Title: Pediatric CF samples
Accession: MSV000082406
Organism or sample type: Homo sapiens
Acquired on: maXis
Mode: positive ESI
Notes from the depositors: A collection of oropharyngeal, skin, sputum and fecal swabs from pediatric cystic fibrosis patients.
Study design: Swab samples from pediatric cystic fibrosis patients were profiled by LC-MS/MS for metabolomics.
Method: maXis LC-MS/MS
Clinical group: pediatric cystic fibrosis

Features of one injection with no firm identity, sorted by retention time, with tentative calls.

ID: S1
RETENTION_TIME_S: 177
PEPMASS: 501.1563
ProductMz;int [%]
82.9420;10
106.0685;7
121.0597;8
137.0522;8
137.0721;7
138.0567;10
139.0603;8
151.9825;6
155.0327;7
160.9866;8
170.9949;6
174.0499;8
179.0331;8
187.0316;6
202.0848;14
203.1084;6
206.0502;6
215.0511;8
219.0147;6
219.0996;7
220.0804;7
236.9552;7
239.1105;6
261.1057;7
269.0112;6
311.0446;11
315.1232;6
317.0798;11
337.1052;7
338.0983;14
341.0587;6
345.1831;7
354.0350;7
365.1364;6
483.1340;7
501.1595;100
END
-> Ion formula C20H30NaO13+; adduct and structure open. This ion alone may not settle the call.

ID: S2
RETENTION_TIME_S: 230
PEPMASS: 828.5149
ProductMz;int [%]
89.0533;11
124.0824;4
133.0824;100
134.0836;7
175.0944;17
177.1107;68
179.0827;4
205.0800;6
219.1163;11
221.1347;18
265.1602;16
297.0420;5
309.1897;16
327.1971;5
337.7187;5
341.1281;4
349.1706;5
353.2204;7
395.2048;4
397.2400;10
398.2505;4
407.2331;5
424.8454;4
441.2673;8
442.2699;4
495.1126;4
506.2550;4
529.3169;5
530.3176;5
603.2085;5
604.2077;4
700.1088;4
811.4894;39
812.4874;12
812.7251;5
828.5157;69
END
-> Best ion formula, uncertain: C36H78NO19+. A better scan would help confirm this.

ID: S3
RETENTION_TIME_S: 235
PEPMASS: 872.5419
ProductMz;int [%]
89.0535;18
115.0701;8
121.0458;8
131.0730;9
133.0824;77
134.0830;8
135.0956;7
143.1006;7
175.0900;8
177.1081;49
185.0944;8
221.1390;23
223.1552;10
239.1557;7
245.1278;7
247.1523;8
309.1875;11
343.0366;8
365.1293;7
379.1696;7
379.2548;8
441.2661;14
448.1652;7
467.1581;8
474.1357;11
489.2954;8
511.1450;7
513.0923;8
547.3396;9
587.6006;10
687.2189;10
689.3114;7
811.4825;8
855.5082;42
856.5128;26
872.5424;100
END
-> Best ion formula, uncertain: C38H82NO20+. A better scan would help confirm this.

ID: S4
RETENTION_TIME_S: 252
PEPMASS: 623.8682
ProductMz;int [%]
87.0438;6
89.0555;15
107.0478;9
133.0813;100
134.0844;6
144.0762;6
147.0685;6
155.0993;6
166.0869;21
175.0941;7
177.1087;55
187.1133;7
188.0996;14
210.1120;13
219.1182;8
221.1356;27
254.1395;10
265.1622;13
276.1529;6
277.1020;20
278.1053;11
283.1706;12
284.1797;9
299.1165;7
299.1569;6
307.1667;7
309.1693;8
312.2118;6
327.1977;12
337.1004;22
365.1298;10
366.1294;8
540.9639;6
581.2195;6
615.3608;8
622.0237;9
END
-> Fragments with one fitting formula: 144.0762 C5H10N3O2+, 87.0438 C4H7O2+. Formula: undetermined. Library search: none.

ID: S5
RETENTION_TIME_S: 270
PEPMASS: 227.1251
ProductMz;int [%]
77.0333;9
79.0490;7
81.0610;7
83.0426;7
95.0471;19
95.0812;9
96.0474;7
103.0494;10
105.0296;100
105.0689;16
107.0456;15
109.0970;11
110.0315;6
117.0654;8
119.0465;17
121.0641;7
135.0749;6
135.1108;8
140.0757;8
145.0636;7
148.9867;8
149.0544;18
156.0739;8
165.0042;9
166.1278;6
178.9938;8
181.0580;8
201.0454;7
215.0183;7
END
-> Best ion formula, uncertain: C10H20NaO4+. This ion alone may not settle the call. Some main peaks are unassigned, so the spectrum may be mixed.

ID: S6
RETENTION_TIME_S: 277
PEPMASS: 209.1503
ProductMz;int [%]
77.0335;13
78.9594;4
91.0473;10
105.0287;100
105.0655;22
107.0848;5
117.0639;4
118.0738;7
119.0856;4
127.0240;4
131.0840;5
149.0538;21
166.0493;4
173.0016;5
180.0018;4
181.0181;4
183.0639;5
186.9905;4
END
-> Fragments with one fitting formula: 105.0655 C3H9N2O2+. Formula: undetermined. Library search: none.

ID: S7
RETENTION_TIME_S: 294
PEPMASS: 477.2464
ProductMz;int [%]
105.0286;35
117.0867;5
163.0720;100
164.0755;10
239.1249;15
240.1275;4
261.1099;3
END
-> Best ion formula, uncertain: C26H37O8+. This ion alone may not settle the call. Some main peaks are unassigned, so the spectrum may be mixed.

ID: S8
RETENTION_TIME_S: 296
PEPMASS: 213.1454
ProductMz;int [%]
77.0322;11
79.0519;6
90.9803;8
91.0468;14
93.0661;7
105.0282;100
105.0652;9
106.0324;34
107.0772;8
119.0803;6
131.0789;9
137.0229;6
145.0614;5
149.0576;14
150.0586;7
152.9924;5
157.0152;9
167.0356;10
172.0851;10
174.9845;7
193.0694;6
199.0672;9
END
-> Formula: undetermined. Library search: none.

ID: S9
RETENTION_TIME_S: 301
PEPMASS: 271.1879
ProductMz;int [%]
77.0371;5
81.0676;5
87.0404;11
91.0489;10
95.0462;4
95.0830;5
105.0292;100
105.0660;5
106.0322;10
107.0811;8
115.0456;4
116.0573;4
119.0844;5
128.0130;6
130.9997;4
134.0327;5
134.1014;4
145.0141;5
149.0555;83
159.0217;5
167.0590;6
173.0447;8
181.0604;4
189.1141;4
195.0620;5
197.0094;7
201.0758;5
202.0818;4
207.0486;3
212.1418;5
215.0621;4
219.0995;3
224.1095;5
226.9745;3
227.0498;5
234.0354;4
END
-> Fragments with one fitting formula: 107.0811 C3H11N2O2+. Formula: undetermined. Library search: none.

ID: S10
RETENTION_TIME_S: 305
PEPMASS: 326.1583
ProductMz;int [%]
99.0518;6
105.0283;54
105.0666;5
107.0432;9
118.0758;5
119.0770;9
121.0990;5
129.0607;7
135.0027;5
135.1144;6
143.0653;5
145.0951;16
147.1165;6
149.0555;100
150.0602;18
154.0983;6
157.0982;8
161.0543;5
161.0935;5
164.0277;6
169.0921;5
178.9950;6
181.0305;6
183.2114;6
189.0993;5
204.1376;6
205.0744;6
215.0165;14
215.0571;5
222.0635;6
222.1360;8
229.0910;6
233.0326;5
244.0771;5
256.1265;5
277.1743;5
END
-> Best ion formula, uncertain: C16H24NO6+. This ion alone may not settle the call. Some main peaks are unassigned, so the spectrum may be mixed.

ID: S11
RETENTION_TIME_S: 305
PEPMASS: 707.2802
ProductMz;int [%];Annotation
81.0260;5;
93.0674;5;
123.0794;5;C8H11O+
141.0868;6;
144.0713;5;
145.0966;4;
163.0692;4;
168.0968;5;
177.0865;8;
177.1113;7;
179.1105;4;
180.8884;4;
195.0980;4;C9H16NaO3+
201.1377;4;
221.1475;7;
227.1125;4;C8H19O7+
232.1663;4;
239.1433;4;C17H19O+
259.2079;4;
261.1062;11;
281.1549;5;
287.1610;4;C16H24NaO3+
337.1020;7;C18H18NaO5+
350.2038;4;
351.2214;4;
359.2152;5;
365.1355;100;
366.1368;20;
405.1898;4;C22H29O7+
407.7551;4;
438.1548;4;
473.2660;4;
556.7852;5;
593.2913;4;
659.3959;4;
705.3670;4;
END
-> Best ion formula, uncertain: C40H44NaO10+. Estimated probability 0.58.

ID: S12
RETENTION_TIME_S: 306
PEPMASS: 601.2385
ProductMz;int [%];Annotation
259.0911;16;
261.1071;15;
365.1335;100;C20H22NaO5+
365.1798;4;
366.1386;19;
END
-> Best ion formula, uncertain: C33H38NaO9+. Estimated probability 0.50.

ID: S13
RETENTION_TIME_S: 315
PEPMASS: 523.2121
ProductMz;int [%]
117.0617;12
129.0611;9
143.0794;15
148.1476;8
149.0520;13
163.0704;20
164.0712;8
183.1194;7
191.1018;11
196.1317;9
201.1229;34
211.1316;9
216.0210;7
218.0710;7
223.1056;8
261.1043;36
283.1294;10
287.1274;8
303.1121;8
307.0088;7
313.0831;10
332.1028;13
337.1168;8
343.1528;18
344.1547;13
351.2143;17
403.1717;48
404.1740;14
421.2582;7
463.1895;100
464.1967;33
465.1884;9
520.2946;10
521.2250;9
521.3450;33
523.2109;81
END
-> Neutral losses: C2H4O2 to 463.1895. Formula: undetermined. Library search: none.

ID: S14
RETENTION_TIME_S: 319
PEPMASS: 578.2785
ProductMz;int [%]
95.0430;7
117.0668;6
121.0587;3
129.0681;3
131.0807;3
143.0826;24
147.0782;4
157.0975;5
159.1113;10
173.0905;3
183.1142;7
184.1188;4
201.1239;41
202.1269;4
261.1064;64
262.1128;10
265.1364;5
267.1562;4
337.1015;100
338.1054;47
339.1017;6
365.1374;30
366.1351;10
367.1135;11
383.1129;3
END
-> Best ion formula, uncertain: C26H44NO13+. This ion alone may not settle the call.

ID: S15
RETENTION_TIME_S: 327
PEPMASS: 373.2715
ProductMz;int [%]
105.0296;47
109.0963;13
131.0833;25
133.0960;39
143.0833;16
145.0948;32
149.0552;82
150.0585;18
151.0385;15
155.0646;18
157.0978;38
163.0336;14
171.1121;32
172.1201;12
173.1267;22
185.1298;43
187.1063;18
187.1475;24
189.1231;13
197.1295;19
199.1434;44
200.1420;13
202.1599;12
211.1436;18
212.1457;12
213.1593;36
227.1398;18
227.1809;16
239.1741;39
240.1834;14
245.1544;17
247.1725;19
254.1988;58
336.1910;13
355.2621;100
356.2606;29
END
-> Ion formula C24H37O3+; adduct and structure open. Some main peaks are unassigned, so the spectrum may be mixed.

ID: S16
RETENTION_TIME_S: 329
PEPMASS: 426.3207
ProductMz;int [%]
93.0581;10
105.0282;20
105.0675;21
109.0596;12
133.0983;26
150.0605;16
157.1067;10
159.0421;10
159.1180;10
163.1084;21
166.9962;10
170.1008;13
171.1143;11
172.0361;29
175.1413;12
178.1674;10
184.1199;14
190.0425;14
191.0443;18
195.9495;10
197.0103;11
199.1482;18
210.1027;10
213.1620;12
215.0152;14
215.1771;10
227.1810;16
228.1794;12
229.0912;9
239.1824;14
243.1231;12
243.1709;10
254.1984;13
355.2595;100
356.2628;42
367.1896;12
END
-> Best ion formula, uncertain: C24H44NO5+. Some main peaks are unassigned, so the spectrum may be mixed.
